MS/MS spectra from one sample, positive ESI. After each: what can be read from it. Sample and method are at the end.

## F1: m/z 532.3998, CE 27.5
strong (>30%): 69.940 81.071 [C6H9+] 95.086 [C7H11+] 109.102 [C8H13+] 111.081 [C7H11O+] 123.081 [C8H11O+] 275.236
medium (5-30%): 55.055 [C4H7+] 57.071 [C4H9+] 67.055 [C5H7+] 69.071 [C5H9+] 71.086 [C5H11+] 79.055 [C6H7+] 83.087 [C6H11+] 104.069 105.001 107.086 [C8H11+] 110.102 119.086 [C9H11+] 121.101 [C9H13+] 123.117 [C9H15+] 127.112 [C8H15O+] 150.986 181.123 [C11H17O2+] 191.973 239.961 259.154 [C13H23O5+] 313.275 [C19H37O3+] 515.363
Assignment: Tentative composition C32H54NO5+. Confidence 0.83.

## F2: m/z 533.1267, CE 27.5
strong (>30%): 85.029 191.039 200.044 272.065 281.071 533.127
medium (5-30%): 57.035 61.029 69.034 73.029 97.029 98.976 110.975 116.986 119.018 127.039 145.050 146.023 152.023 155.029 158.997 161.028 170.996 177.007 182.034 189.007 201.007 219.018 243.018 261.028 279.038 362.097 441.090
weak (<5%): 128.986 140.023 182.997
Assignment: Small ions: 145.050 C6H9O4+, 127.039 C6H7O3+, 97.029 C5H5O2+, 85.029 C4H5O2+.

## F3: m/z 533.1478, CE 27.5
strong (>30%): 533.147 [C20H30NaO15+ precursor]
medium (5-30%): 208.034 [C8H9NaO5+•] 371.095 [C14H20NaO10+ (loss of C6H10O5)]
weak (<5%): 84.082 86.097 97.027 [C3H6NaO2+] 98.976 113.021 129.102 157.047 169.048 [C6H10NaO4+] 185.042 [C6H10NaO5+] 193.011 [C7H6NaO5+] 194.019 207.027 [C8H8NaO5+] 209.042 [C8H10NaO5+] 295.246 303.049 321.058 325.090 339.068 340.078 341.085 370.088 372.099
Assignment: Tentative composition C20H30NaO15+. Confidence 0.86.

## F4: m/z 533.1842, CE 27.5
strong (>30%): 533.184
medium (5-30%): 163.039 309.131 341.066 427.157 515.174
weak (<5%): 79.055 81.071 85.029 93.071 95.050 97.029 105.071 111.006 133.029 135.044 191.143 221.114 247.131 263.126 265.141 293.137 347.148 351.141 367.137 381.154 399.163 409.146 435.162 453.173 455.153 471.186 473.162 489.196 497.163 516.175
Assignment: Candidate ion formulas, none certain: C26H28F3N4O3S+, score 0.08. Mass differences fit H2O to 515.174. Small ions: 95.050 C6H7O+, 93.071 C7H9+, 85.029 C4H5O2+.

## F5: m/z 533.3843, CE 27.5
strong (>30%): 69.046 69.071 [C5H9+] 81.071 [C6H9+] 93.070 [C7H9+] 95.086 [C7H11+] 105.070 [C8H9+] 107.086 [C8H11+] 109.102 [C8H13+] 119.086 [C9H11+] 121.101 [C9H13+] 123.117 [C9H15+] 133.101 [C10H13+] 135.117 [C10H15+] 137.133 [C10H17+] 147.117 [C11H15+] 189.164 [C14H21+]
medium (5-30%): 55.055 [C4H7+] 67.055 [C5H7+] 79.055 [C6H7+] 83.086 [C6H11+] 91.055 [C7H7+] 121.065 [C8H9O+] 131.086 [C10H11+] 145.101 [C11H13+] 149.133 [C11H17+] 151.148 [C11H19+] 159.117 [C12H15+] 161.132 [C12H17+] 171.117 [C13H15+] 173.133 [C13H17+] 175.148 [C13H19+] 187.149 [C14H19+] 201.164 [C15H21+] 221.154 [C14H21O2+] 249.184 427.357
Assignment: Ion C32H53O6+, likely [M+H]+ of C32H52O6; structure open. Confidence 0.89.

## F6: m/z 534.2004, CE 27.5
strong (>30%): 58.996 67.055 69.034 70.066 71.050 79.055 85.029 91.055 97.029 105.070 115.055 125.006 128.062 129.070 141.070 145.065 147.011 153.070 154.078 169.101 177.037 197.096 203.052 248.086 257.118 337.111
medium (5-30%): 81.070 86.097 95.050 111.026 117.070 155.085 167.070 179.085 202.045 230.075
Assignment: Candidate ion formulas, none certain: C23H36NO11S+, score 0.18. Small ions: 169.101 C13H13+, 155.085 C12H11+, 145.065 C10H9O+, 141.070 C11H9+, 129.070 C10H9+, 117.070 C9H9+, 115.055 C9H7+, 105.070 C8H9+, 97.029 C5H5O2+, 95.050 C6H7O+, 91.055 C7H7+, 86.097 C5H12N+, 85.029 C4H5O2+, 81.070 C6H9+, 79.055 C6H7+, 71.050 C4H7O+, 67.055 C5H7+.

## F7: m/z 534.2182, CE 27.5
strong (>30%): 105.070 [C8H9+] 133.065 [C9H9O+] 161.060 [C10H9O2+] 193.086 [C11H13O3+] 287.055 [C15H11O6+]
medium (5-30%): 79.055 [C6H7+] 103.055 [C8H7+] 115.055 [C9H7+] 118.042
weak (<5%): 55.019 91.055 106.074 131.049 134.068 143.060 153.018 162.063
Assignment: [M+NH4]+ of C23H32O13; a weak lead is COc1cc(C=CCOC(=O)CC(C)(O)CC(=O)O)cc(OC)c1OC1OC(CO)C(O)C(O)C1O or something close to it. Confidence 0.51.

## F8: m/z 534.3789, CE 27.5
strong (>30%): 95.086 [C7H11+] 109.102 [C8H13+] 329.247 457.331
medium (5-30%): 67.055 [C5H7+] 69.071 [C5H9+] 81.071 [C6H9+] 83.086 [C6H11+] 93.070 [C7H9+] 105.070 [C8H9+] 107.086 [C8H11+] 111.117 [C8H15+] 119.086 [C9H11+] 121.101 [C9H13+] 123.117 [C9H15+] 133.101 [C10H13+] 135.117 [C10H15+] 145.101 [C11H13+] 147.117 [C11H15+] 149.132 [C11H17+] 159.116 [C12H15+] 163.149 [C12H19+] 173.133 [C13H17+] 187.148 [C14H19+] 189.164 [C14H21+] 191.179 [C14H23+] 201.127 [C14H17O+] 203.179 [C15H23+] 219.138 [C14H19O2+] 233.153 287.056 411.324 413.342 [C28H45O2+ (loss of C3H7NO4)] 439.357 [C30H47O2+ (loss of CH5NO4)] 458.334 517.354 [C31H49O6+ (loss of NH3)]
Assignment: Ion C31H52NO6+, likely [M+NH4]+ of C31H48O6; structure open. Confidence 0.94.

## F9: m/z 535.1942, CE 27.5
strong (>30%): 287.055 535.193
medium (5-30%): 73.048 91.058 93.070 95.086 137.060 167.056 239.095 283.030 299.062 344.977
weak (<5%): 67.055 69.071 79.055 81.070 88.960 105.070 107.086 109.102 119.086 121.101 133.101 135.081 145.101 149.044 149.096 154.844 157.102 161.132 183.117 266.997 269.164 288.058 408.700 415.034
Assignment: Small ions: 133.101 C10H13+, 119.086 C9H11+, 107.086 C8H11+, 95.086 C7H11+, 93.070 C7H9+, 81.070 C6H9+.

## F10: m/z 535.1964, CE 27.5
strong (>30%): 137.060 [C8H9O2+] 287.054 337.107 [C20H17O5+ (loss of C10H14O4)]
medium (5-30%): 91.054 [C7H7+] 103.055 [C8H7+] 119.050 [C8H7O+] 122.036 131.049 [C9H7O+] 161.060 [C10H9O2+] 175.076 [C11H11O2+] 185.061 [C12H9O2+] 203.070 [C12H11O3+] 215.069 231.082 [C17H11O+] 234.067 247.076 [C17H11O2+] 249.091 [C17H13O2+] 265.085 277.085 283.099 285.113 [C17H17O4+] 291.102 [C19H15O3+] 297.113 [C18H17O4+] 299.062 305.080 309.113 [C19H17O4+] 315.124 [C18H19O5+] 319.096 333.111 345.112 [C22H17O4+ (loss of C8H14O5)] 351.124 [C21H19O5+ (loss of C9H12O4)] 363.123 [C22H19O5+ (loss of C8H12O4)] 455.150 [C28H23O6+ (loss of C2H8O3)] 469.164 [C29H25O6+ (loss of CH6O3)] 487.176 [C29H27O7+ (loss of CH4O2)] 499.175 [C30H27O7+ (loss of 2 H2O)]
Assignment: [M+H]+ of C30H30O9; a weak lead is COc1cc(C2Oc3c(OC)cc(C4Oc5c(OC)cc(C=CC=O)cc5C4CO)cc3C2CO)ccc1O or something close to it. Confidence 0.50.
Chance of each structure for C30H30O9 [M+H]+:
- COc1cc(C2Oc3c(OC)cc(C4Oc5c(OC)cc(C=CC=O)cc5C4CO)cc3C2CO)ccc1O (37%)
- none of these (63%)

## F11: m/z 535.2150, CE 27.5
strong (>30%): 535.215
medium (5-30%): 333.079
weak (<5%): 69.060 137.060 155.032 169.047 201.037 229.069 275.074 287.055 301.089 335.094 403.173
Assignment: Tentative composition C25H36NaO11+.

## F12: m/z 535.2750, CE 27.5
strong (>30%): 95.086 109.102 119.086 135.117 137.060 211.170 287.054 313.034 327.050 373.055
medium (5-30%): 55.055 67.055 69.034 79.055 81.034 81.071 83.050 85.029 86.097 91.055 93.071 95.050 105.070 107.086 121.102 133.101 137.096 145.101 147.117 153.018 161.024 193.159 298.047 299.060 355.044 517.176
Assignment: Mass differences fit C12H20O10 to 211.170. Small ions: 145.101 C11H13+, 137.096 C9H13O+, 135.117 C10H15+, 133.101 C10H13+, 121.102 C9H13+, 119.086 C9H11+, 109.102 C8H13+, 107.086 C8H11+, 105.070 C8H9+, 95.086 C7H11+, 95.050 C6H7O+, 93.071 C7H9+, 91.055 C7H7+, 86.097 C5H12N+, 85.029 C4H5O2+, 83.050 C5H7O+, 81.071 C6H9+, 79.055 C6H7+.

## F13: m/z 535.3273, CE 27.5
strong (>30%): 93.070 [C7H9+] 95.086 [C7H11+] 105.070 [C8H9+] 107.086 [C8H11+] 119.086 [C9H11+] 131.086 [C10H11+] 133.101 [C10H13+] 145.101 [C11H13+] 187.148 [C14H19+] 203.143 [C14H19O+] 287.055 [C15H11O6+] 435.290 [C29H39O3+ (loss of CH8O5)] 455.315 469.294 499.305 [C30H43O6+ (loss of 2 H2O)] 517.316 [C30H45O7+ (loss of H2O)]
medium (5-30%): 67.055 [C5H7+] 79.055 [C6H7+] 81.071 [C6H9+] 91.054 [C7H7+] 109.102 [C8H13+] 121.101 [C9H13+] 135.117 [C10H15+] 143.085 [C11H11+] 147.117 [C11H15+] 157.101 [C12H13+] 159.117 [C12H15+] 171.117 [C13H15+] 173.132 [C13H17+] 175.148 [C13H19+] 185.133 [C14H17+] 199.148 [C15H19+] 201.163 [C15H21+] 217.159 [C15H21O+] 407.294 453.298
Assignment: Ion C30H47O8+, likely [M+H]+ of C30H46O8; structure open. Confidence 0.97.

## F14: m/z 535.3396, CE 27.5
strong (>30%): 535.340 [C32H48NaO5+ precursor]
medium (5-30%): 475.318 [C30H44NaO3+ (loss of C2H4O2)]
weak (<5%): 67.055 [C5H7+] 69.055 69.059 69.071 [C5H9+] 79.055 [C6H7+] 81.070 [C6H9+] 93.070 [C7H9+] 95.049 [C6H7O+] 95.086 [C7H11+] 96.089 105.070 [C8H9+] 107.086 [C8H11+] 109.102 [C8H13+] 119.086 [C9H11+] 121.101 [C9H13+] 122.105 123.080 [C8H11O+] 124.121 133.101 [C10H13+] 135.117 [C10H15+] 137.132 [C10H17+] 147.118 [C11H15+] 149.133 [C11H17+] 161.133 [C12H17+] 163.149 [C12H19+] 167.056 173.133 [C13H17+] 189.164 [C14H21+] 190.167 191.180 [C14H23+] 192.184 250.189 299.061 476.320
Assignment: Tentative composition C32H48NaO5+. Confidence 0.85.

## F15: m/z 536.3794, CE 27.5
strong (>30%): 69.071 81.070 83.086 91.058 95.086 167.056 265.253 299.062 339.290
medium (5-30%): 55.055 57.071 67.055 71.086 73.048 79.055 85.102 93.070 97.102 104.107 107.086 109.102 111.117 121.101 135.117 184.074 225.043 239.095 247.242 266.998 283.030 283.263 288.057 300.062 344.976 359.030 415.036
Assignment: Small ions: 135.117 C10H15+, 121.101 C9H13+, 111.117 C8H15+, 109.102 C8H13+, 107.086 C8H11+, 104.107 C5H14NO+, 97.102 C7H13+, 95.086 C7H11+, 93.070 C7H9+, 85.102 C6H13+, 83.086 C6H11+, 81.070 C6H9+, 79.055 C6H7+.

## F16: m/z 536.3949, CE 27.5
strong (>30%): 95.086 [C7H11+] 107.086 [C8H11+] 109.102 [C8H13+] 119.086 [C9H11+] 121.101 [C9H13+] 203.179 [C15H23+] 299.062 413.341 [C28H45O2+ (loss of C3H9NO4)]
medium (5-30%): 67.055 [C5H7+] 69.071 [C5H9+] 73.048 79.055 [C6H7+] 81.071 [C6H9+] 83.086 [C6H11+] 91.059 93.070 [C7H9+] 105.070 [C8H9+] 123.117 [C9H15+] 133.101 [C10H13+] 135.117 [C10H15+] 137.133 [C10H17+] 139.112 [C9H15O+] 145.101 [C11H13+] 147.117 [C11H15+] 149.133 [C11H17+] 159.117 [C12H15+] 161.133 [C12H17+] 163.148 [C12H19+] 167.056 [C5H11O6+] 167.106 [C10H15O2+] 175.149 [C13H19+] 177.164 [C13H21+] 189.163 [C14H21+] 191.180 [C14H23+] 201.165 [C15H21+] 441.339 [C29H45O3+ (loss of C2H9NO3)]
Assignment: Tentative composition C31H54NO6+. Confidence 0.89.

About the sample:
Study organism: Platycodon grandiflorus
Mass spectrometer: Q Exactive
Project: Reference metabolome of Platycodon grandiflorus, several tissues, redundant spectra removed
